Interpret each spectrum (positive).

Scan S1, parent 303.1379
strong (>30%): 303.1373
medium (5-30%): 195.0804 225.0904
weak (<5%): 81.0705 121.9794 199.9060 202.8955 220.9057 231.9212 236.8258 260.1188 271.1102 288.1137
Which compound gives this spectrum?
Small ions: 81.0705 C6H9+. Eluted at 317 s.

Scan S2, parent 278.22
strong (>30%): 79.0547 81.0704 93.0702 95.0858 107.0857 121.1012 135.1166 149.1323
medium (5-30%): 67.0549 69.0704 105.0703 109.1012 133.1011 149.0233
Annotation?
Tentative composition C18H29O2+. What was isolated is the M+1 isotope of that ion. Confidence 0.81. Eluted at 317 s.

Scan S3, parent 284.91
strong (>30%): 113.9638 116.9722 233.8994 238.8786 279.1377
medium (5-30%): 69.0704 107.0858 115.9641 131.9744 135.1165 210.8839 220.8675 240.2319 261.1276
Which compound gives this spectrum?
Likely inorganic or metal-containing ion. Confidence 0.80. Eluted at 317 s.

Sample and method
Sample origin: Euphorbiaceae
MS platform: Q-Exactive Plus
Preparation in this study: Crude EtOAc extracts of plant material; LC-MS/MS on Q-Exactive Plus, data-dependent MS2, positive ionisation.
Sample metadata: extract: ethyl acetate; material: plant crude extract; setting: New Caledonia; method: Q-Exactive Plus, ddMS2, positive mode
Title: New Caledonian Euphorbiaceae part2
